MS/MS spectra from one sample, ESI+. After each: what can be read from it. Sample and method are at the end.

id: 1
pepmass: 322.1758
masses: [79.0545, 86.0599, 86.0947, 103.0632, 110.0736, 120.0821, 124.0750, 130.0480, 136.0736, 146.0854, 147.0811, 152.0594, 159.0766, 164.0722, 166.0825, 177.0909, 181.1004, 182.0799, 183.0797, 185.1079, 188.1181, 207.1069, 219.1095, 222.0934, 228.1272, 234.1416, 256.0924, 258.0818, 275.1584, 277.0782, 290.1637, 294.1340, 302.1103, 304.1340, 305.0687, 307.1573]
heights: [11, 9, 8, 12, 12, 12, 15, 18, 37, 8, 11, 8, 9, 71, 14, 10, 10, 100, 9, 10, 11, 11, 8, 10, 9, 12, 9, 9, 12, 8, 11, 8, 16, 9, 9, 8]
annotation: ["C6H7+", "C4H8NO+", null, null, null, null, "C7H10NO+", null, null, null, "C10H11O+", null, "C6H11N2O3+", null, "C4H12N3O4+", "C11H13O2+", "C14H13+", "C9H12NO3+", "C13H11O+", "C12H13N2+", "C11H14N3+", null, null, null, null, null, null, null, null, null, null, null, null, null, null, null]
ID: Ion formula probably C16H24N3O4+. RT = 73 s

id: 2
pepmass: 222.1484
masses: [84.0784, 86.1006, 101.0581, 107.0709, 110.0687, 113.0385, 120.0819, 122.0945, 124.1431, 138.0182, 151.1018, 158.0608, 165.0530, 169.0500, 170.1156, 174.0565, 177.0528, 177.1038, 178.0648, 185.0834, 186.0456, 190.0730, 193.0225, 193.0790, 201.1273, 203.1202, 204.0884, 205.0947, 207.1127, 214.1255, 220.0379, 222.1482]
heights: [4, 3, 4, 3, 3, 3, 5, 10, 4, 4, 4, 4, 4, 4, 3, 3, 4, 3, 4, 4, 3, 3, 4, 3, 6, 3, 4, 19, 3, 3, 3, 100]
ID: Ion formula probably C13H20NO2+. RT = 77 s

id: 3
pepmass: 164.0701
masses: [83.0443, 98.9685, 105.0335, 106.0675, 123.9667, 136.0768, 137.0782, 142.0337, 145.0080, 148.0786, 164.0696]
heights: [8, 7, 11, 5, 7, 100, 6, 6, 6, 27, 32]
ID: Composition C9H10NO2+; not identified further. Another ion of the same compound would help confirm this. RT = 63 s

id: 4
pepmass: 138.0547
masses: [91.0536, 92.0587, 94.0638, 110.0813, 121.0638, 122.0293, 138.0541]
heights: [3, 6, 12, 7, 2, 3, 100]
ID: Ion formula probably C7H8NO2+. A better scan would help confirm this. RT = 41 s

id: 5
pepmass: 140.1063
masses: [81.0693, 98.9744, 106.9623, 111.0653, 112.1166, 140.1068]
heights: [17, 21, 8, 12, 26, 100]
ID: Composition C8H14NO+; not identified further. RT = 62 s

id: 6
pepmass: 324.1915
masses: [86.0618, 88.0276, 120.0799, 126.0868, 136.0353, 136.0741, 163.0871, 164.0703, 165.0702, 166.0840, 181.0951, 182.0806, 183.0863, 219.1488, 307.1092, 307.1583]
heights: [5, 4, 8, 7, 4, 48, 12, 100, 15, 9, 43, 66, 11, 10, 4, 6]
annotation: [null, null, "C8H10N+", null, null, null, "C9H11N2O+", "C9H10NO2+", "C13H9+", null, null, "C9H12NO3+", null, "C13H19N2O+", null, null]
ID: Ion formula probably C16H26N3O4+. RT = 64 s

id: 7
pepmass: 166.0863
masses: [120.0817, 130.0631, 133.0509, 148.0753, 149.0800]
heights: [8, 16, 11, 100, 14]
annotation: ["C8H10N+", null, "C8H7NO+•", "C9H10NO+", null]
ID: Likely formula C9H11NO2 ([M+H]+, ion C9H12NO2+). A better scan would help confirm this. RT = 60 s.
Candidates for C9H11NO2 [M+H]+, with the chance of each: 2-(Dimethylamino)benzoic acid, CN(C)c1ccccc1C(=O)O: 11%; none of these: 89%

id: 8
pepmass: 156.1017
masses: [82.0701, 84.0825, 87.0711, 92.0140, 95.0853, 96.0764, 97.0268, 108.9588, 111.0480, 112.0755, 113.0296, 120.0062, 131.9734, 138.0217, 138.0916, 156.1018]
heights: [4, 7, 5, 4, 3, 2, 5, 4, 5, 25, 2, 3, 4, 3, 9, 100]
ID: Likely formula C8H13NO2 ([M+H]+, ion C8H14NO2+). RT = 51 s

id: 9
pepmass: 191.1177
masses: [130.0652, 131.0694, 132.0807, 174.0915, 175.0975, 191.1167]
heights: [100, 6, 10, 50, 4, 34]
annotation: ["C9H8N+ indolylmethyl (quinolinium)", null, "C9H10N+", "C11H12NO+", null, "C11H15N2O+ (precursor)"]
ID: Likely Tryptophanol, NC(CO)Cc1c[nH]c2ccccc12 (C11H14N2O, [M+H]+). RT = 66 s.
Candidates for C11H14N2O [M+H]+, with the chance of each: Tryptophanol, NC(CO)Cc1c[nH]c2ccccc12: 71%; none of these: 29%

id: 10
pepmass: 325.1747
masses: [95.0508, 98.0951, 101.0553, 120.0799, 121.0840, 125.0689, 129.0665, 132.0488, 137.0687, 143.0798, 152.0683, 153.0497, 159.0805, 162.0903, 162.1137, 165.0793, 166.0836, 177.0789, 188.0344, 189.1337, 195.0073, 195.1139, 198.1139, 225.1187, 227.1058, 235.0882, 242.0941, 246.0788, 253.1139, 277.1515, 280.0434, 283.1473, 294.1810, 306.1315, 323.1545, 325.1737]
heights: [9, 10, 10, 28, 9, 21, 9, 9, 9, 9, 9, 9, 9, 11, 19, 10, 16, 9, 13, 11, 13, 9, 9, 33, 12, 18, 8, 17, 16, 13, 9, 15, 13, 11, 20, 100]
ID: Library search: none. Formula: undetermined. Low-mass fragments fit 98.0951 C6H12N+. RT = 72 s

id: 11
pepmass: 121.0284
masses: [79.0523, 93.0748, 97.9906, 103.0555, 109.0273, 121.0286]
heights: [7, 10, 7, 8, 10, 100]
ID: Ion formula probably C7H5O2+. RT = 68 s

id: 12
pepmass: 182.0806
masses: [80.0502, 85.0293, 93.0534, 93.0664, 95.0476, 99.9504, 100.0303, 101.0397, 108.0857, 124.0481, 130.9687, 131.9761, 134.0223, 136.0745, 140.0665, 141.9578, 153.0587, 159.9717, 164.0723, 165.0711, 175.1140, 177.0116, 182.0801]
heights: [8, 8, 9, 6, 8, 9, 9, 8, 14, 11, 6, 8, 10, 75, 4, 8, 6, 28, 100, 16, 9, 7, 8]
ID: Likely formula C9H11NO3 ([M+H]+, ion C9H12NO3+). RT = 64 s

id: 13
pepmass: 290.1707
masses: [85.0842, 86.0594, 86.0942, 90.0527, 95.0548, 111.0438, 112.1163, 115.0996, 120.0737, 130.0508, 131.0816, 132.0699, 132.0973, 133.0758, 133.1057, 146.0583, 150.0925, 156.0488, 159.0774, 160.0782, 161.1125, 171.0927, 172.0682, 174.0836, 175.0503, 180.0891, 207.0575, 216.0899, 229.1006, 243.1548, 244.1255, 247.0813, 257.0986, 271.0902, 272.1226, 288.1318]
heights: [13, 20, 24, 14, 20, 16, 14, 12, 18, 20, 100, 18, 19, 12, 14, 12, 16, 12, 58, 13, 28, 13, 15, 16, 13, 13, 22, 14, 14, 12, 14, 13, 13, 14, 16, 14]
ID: Ion formula probably C12H24N3O5+. RT = 46 s

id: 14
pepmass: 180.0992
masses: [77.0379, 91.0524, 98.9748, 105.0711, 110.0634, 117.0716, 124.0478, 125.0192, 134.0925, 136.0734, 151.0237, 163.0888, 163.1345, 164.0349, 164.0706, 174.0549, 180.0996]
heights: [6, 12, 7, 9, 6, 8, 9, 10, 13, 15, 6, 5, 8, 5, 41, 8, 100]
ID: Likely formula C8H15NO2 ([M+Na]+, ion C8H15NNaO2+). RT = 58 s

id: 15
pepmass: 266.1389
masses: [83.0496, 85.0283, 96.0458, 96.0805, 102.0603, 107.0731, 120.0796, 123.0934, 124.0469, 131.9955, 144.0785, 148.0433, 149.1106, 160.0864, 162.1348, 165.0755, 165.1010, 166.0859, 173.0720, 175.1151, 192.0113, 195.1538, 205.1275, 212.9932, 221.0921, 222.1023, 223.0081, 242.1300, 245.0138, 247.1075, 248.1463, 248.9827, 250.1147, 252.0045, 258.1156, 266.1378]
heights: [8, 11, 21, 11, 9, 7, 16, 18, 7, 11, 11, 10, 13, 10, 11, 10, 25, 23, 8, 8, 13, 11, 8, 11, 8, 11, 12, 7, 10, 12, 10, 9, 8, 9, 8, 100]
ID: Ion formula probably C14H20NO4+. RT = 43 s

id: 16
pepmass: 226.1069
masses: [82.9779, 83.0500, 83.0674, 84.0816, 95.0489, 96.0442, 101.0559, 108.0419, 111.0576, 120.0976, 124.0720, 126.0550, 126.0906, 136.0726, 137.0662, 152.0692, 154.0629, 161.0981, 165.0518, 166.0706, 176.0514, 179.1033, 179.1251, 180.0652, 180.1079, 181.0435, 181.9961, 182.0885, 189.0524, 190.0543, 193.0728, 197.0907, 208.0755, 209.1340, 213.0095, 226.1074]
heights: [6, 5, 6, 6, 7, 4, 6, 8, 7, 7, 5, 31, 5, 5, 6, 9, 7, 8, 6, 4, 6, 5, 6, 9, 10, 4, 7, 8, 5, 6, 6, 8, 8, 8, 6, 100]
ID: Likely formula C11H15NO4 ([M+H]+, ion C11H16NO4+). RT = 45 s

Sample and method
Species: Homo sapiens
MS platform: maXis
Study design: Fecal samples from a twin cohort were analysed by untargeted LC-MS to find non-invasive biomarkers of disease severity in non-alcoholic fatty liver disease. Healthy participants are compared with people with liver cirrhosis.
Material: feces
Clinical group: healthy
Method: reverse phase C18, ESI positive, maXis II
Extract: methanol-water (1:1)
Project: twin study
